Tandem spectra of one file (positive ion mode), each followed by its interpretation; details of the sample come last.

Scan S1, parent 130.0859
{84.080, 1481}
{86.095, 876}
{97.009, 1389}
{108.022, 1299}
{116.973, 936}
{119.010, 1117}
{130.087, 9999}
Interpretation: Likely formula C6H11NO2 ([M+H]+, ion C6H12NO2+). It comes off at 10.2 min.

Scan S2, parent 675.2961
{115.088, 742}
{136.049, 742}
{163.149, 784}
{166.061, 742}
{225.050, 826}
{295.975, 911}
{325.181, 847} <C21H25O3+>
{345.240, 1377} <C20H34NaO3+>
{349.103, 763} <C19H18NaO5+>
{349.140, 9999} <C20H22NaO4+>
{350.149, 2330} <C20H23NaO4+•>
{357.185, 742} <C25H25O2+>
{369.183, 742}
{447.088, 784}
Interpretation: Likely formula C20H22O4 ([2M+Na]+, ion C40H44NaO8+). This ion alone may not settle the call. (p = 0.82). It comes off at 10.2 min.

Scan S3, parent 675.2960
{79.055, 565}
{125.059, 514} <C7H9O2+>
{136.017, 565}
{189.054, 604} <C11H9O3+>
{198.971, 527}
{222.913, 655}
{297.148, 643} <C19H21O3+>
{321.046, 527}
{345.237, 1041}
{349.141, 9999}
{350.147, 3137}
{351.172, 578}
{415.208, 720} <C22H32NaO6+>
{437.189, 501} <C31H26NaO+>
Interpretation: Likely formula C20H22O4 ([2M+Na]+, ion C40H44NaO8+). This ion alone may not settle the call. (p = 0.82). It comes off at 10.2 min.

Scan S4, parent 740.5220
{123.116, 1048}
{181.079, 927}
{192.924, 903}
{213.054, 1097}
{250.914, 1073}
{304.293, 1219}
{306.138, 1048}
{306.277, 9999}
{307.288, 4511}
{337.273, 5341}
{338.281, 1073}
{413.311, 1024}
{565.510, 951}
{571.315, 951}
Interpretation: Ion formula C41H75NO8P+; adduct and structure open. It comes off at 10.2 min.

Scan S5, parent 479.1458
{83.088, 857}
{139.082, 1114}
{221.049, 1257}
{229.096, 943}
{231.136, 1000}
{231.831, 972}
{250.071, 1086}
{251.069, 9999} <C16H11O3+>
{252.084, 1628}
{269.081, 2741} <C16H13O4+>
{312.100, 1000} <C18H16O5+•>
{381.875, 1057}
{441.339, 1285}
{477.325, 1914}
Interpretation: Ion formula C28H24NaO6+; adduct and structure open. A better scan would help confirm this. (p = 0.96). It comes off at 10.2 min.

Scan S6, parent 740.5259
{81.027, 1028}
{136.110, 897}
{254.979, 984}
{263.085, 1028} <C21H11+>
{281.076, 2429}
{306.278, 9999} <C20H36NO+>
{307.284, 2646}
{307.380, 962}
{329.166, 919}
{337.203, 919}
{337.276, 3938} <C24H35N+•>
{338.280, 1794}
{443.982, 831}
{509.141, 962}
Interpretation: [M+H]+ of C41H74NO8P; a weak lead is LNAPE 18:2/N-18:2, CCCCCC=CCC=CCCCCCCCC(=O)NCCOP(=O)(O)OCC(O)COC(=O)CCCCCCCC=CCC=CCCCCC or something close to it. A better scan would help confirm this. (p = 0.64). It comes off at 10.2 min.
Candidates for C41H74NO8P [M+H]+, with the chance of each: LNAPE 18:2/N-18:2, CCCCCC=CCC=CCCCCCCCC(=O)NCCOP(=O)(O)OCC(O)COC(=O)CCCCCCCC=CCC=CCCCCC, p=0.33 | CCCCCC=CCC=CCCCCCCCC(=O)NCCOP(=O)(O)OCC(O)COC(=O)CCCCCCCC=CC=CCCCCCC, p=0.17 | not listed, p=0.50

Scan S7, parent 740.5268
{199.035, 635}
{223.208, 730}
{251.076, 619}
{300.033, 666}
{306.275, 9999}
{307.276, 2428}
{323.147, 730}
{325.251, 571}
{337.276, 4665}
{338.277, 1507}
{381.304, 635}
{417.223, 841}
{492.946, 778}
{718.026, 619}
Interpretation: Ion formula C41H75NO8P+; adduct and structure open. A better scan would help confirm this. Much of the strong signal is not assigned to this ion. It comes off at 10.3 min.

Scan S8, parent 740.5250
{251.065, 1258}
{252.092, 721}
{281.077, 1997} <C10H18O7P+>
{306.279, 9999} <C20H36NO+>
{307.280, 1744}
{337.273, 5668} <C21H37O3+>
{338.280, 1728}
{339.155, 721} <C14H28O7P+>
{339.281, 1074}
{341.238, 705}
{381.198, 856}
{381.299, 1828} <C23H41O4+>
{429.107, 621}
{450.028, 705}
Interpretation: Tentative composition C41H75NO8P+. (p = 0.84). It comes off at 10.3 min.

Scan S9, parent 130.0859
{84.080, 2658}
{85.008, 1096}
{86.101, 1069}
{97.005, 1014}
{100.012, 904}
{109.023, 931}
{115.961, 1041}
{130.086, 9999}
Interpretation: Likely formula C6H11NO2 ([M+H]+, ion C6H12NO2+). It comes off at 10.3 min.

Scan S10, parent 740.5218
{79.053, 598}
{95.083, 705}
{111.106, 545}
{138.064, 532}
{166.121, 532}
{251.071, 585} <C16H11O3+>
{306.280, 9999} <C20H36NO+>
{307.288, 1595}
{308.285, 505}
{337.274, 6210} <C21H37O3+>
{338.277, 745}
{339.288, 625} <C21H39O3+>
{349.011, 505}
{381.293, 518}
Interpretation: [M+H]+ of C41H74NO8P; probably LNAPE 18:2/N-18:2, CCCCCC=CCC=CCCCCCCCC(=O)NCCOP(=O)(O)OCC(O)COC(=O)CCCCCCCC=CCC=CCCCCC or a near isomer. (p = 0.74). It comes off at 10.3 min.
Candidates for C41H74NO8P [M+H]+, with the chance of each: LNAPE 18:2/N-18:2, CCCCCC=CCC=CCCCCCCCC(=O)NCCOP(=O)(O)OCC(O)COC(=O)CCCCCCCC=CCC=CCCCCC, p=0.40 | CCCCCC=CCC=CCCCCCCCC(=O)NCCOP(=O)(O)OCC(O)COC(=O)CCCCCCCC=CC=CCCCCCC, p=0.22 | not listed, p=0.38

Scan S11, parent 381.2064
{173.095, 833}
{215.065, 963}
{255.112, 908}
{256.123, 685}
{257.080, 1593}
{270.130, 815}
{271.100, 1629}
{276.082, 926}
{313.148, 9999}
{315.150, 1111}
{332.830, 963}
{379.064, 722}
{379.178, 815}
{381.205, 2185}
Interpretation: Ion formula C24H29O4+; adduct and structure open. A better scan would help confirm this. Much of the strong signal is not assigned to this ion. It comes off at 10.3 min.

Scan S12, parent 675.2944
{117.044, 978}
{195.103, 978}
{243.175, 978} <C17H23O+>
{297.149, 1162} <C19H21O3+>
{345.245, 2110}
{346.246, 1590}
{349.107, 1896} <C21H17O5+>
{349.142, 9999}
{350.126, 1712} <C23H19NaO2+•>
{375.021, 1223}
{584.464, 1345}
{614.929, 1467}
{636.398, 1774}
{648.924, 1437}
Interpretation: Likely formula C20H22O4 ([2M+Na]+, ion C40H44NaO8+). This ion alone may not settle the call. (p = 0.81). It comes off at 10.3 min.

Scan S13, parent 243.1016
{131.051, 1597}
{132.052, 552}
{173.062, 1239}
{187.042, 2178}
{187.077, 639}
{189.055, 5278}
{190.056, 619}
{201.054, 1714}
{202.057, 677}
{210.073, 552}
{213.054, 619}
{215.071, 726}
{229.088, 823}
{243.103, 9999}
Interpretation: Ion formula C15H15O3+; adduct and structure open. A better scan would help confirm this. It comes off at 10.4 min.

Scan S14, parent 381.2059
{111.082, 631}
{115.077, 699}
{123.049, 580}
{173.063, 614}
{220.088, 853}
{255.079, 682}
{256.071, 665}
{257.077, 1775}
{265.179, 648} <C16H25O3+>
{271.097, 1467} <C16H15O4+>
{274.090, 819}
{313.143, 9999} <C19H21O4+ (loss of C5H8)>
{360.678, 631}
{381.201, 1160} <precursor>
Interpretation: Tentative composition C24H29O4+. (p = 0.58). It comes off at 10.4 min.

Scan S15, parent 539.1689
{167.105, 538} <C8H16NaO2+>
{187.101, 500}
{256.272, 525}
{259.090, 666}
{281.079, 9999}
{282.082, 3501}
{282.279, 1102}
{288.016, 602}
{299.091, 1282} <C17H15O5+>
{300.096, 923}
{311.305, 820}
{363.290, 628}
{385.915, 513}
{453.972, 590}
Interpretation: Tentative composition C30H28NaO8+. (p = 0.79). It comes off at 10.4 min.

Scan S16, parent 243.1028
{117.074, 296}
{131.049, 1086} <C9H7O+>
{133.058, 319}
{155.055, 433}
{159.042, 585}
{160.050, 312}
{175.040, 669} <C10H7O3+ (loss of C5H8)>
{187.034, 707}
{189.055, 3676} <C11H9O3+ (loss of C4H6)>
{191.044, 349}
{201.054, 1680} <C12H9O3+ (loss of C3H6)>
{202.063, 464} <C12H10O3+•>
{212.082, 342}
{243.103, 9999} <precursor>
Interpretation: Ion formula C15H15O3+; adduct and structure open. A better scan would help confirm this. (p = 0.96). It comes off at 10.4 min.

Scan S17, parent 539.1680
{181.089, 754}
{211.097, 787} <C11H15O4+>
{251.121, 853}
{256.269, 787}
{281.037, 869}
{281.078, 9999} <C15H14NaO4+>
{282.086, 3344} <C15H15NaO4+•>
{282.271, 688}
{283.264, 918}
{299.099, 1016}
{311.292, 1229}
{313.267, 705}
{371.100, 820}
{537.530, 951}
Interpretation: Tentative composition C30H28NaO8+. (p = 0.54). It comes off at 10.4 min.

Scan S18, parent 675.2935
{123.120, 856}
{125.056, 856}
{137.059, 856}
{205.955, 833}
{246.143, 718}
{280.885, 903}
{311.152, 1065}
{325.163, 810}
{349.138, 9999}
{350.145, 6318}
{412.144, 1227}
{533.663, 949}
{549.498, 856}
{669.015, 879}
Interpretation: Tentative composition C40H44NaO8+. This ion alone may not settle the call. It comes off at 10.4 min.

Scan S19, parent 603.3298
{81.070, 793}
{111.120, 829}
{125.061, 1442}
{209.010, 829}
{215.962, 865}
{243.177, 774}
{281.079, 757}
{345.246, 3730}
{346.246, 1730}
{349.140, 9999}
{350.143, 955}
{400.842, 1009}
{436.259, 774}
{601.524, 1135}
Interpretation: Fragments with one fitting formula: 81.070 C6H9+. It comes off at 10.4 min.

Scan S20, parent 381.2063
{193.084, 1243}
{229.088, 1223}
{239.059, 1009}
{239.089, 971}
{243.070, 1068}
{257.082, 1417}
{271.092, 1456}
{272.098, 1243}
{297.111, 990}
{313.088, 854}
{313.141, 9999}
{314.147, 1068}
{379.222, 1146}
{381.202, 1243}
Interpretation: Tentative composition C24H29O4+. A better scan would help confirm this. It comes off at 10.5 min.

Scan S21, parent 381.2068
{137.062, 1018}
{163.075, 750} <C10H11O2+>
{173.093, 804}
{229.053, 804}
{245.084, 1465}
{257.093, 1107}
{258.093, 2125}
{259.100, 982}
{271.095, 1982} <C16H15O4+>
{313.144, 9999} <C19H21O4+ (loss of C5H8)>
{314.137, 928}
{314.158, 785}
{379.195, 893}
{381.202, 2536}
Interpretation: Likely formula C24H28O4 ([M+H]+, ion C24H29O4+). A better scan would help confirm this. (p = 0.81). It comes off at 10.5 min.
Candidates for C24H28O4 [M+H]+, with the chance of each: Ponfolin, C=CC(C)(C)Oc1c2c(c(C(C)(C)C=C)c3oc(=O)ccc13)OC(C)(C)C=C2, p=0.39 | Clausarin, C=CC(C)(C)c1cc2c(O)c3c(c(C(C)(C)C=C)c2oc1=O)OC(C)(C)C=C3, p=0.05 | not listed, p=0.56

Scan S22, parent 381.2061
{121.098, 468}
{137.058, 823}
{153.125, 544}
{203.033, 519}
{215.033, 1355} <C12H7O4+>
{248.057, 532}
{257.081, 1304} <C15H13O4+>
{264.197, 544}
{271.095, 1076}
{313.142, 9999} <C19H21O4+ (loss of C5H8)>
{314.140, 646}
{315.149, 671}
{353.251, 684}
{362.909, 481}
Interpretation: Tentative composition C24H29O4+. (p = 0.59). It comes off at 10.5 min.
Candidates for C24H28O4 [M+H]+, with the chance of each: Ponfolin, C=CC(C)(C)Oc1c2c(c(C(C)(C)C=C)c3oc(=O)ccc13)OC(C)(C)C=C2, p=0.13 | not listed, p=0.87

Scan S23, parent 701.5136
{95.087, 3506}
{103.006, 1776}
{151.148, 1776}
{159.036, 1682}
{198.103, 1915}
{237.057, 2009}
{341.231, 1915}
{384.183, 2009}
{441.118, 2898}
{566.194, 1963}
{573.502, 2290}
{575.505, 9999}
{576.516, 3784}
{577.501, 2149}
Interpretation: [M+H]+ of C39H73O8P; a weak lead is 1-palmitoyl-2-linoleoyl-glycero-3-phosphoethanol, CCCCCC=CCC=CCCCCCCCC(=O)OC(COC(=O)CCCCCCCCCCCCCCC)COP(=O)(O)OCC or something close to it. It comes off at 10.6 min.

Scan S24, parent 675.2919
{103.015, 965} <C5H4NaO+>
{195.097, 1553}
{230.086, 941}
{244.864, 941}
{294.140, 917}
{295.159, 1200}
{305.224, 1129}
{314.022, 1035}
{349.144, 9999} <C22H21O4+>
{350.141, 1035}
{351.143, 965}
{361.310, 1059}
{501.798, 965}
{673.424, 941}
Interpretation: Tentative composition C40H44NaO8+. This ion alone may not settle the call. (p = 0.59). It comes off at 10.6 min.

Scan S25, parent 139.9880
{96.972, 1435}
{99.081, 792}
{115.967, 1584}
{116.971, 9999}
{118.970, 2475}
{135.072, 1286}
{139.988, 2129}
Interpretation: Reads as inorganic or metal-containing ion. (p = 0.80). It comes off at 10.7 min.

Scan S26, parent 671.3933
{103.076, 1566} <C5H11O2+>
{177.084, 1606}
{221.073, 1526}
{259.179, 1968}
{345.240, 7709}
{346.263, 2409}
{349.139, 9999} <C18H17N6O2+>
{350.144, 1687}
{350.171, 1687} <C17H24N3O5+>
{405.044, 1606}
{502.968, 1968}
{547.454, 2690}
{668.452, 1606}
{669.443, 2248}
Interpretation: Tentative composition C38H51N6O5+. A better scan would help confirm this. (p = 0.70). It comes off at 10.7 min.

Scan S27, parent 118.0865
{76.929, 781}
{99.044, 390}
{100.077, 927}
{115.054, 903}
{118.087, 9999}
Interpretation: Tentative composition C5H12NO2+. It comes off at 10.7 min.

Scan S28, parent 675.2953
{281.074, 997}
{282.278, 1076}
{285.187, 1050}
{323.272, 1076}
{345.240, 2651} <C20H34NaO3+>
{346.245, 1050}
{347.258, 1286} <C22H35O3+>
{349.144, 9999} <C22H21O4+>
{350.148, 5566} <C20H23NaO4+•>
{355.175, 1181} <C18H27O7+>
{435.124, 1050} <C28H19O5+>
{549.485, 1260}
{551.495, 1155}
{672.340, 1233}
Interpretation: Likely formula C20H22O4 ([2M+Na]+, ion C40H44NaO8+). This ion alone may not settle the call. (p = 0.83). It comes off at 10.7 min.

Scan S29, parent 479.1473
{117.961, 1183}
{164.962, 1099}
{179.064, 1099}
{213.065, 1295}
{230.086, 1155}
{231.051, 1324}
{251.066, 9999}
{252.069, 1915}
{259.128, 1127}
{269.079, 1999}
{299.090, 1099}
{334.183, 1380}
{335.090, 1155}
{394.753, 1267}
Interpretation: Ion formula C28H24NaO6+; adduct and structure open. A better scan would help confirm this. It comes off at 10.8 min.

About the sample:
Instrument: maXis 4G
Run details: run type: blank; method: maXis 4G LC-MS
Title: UCR citrus survivor study orchard samples 2018
Keywords: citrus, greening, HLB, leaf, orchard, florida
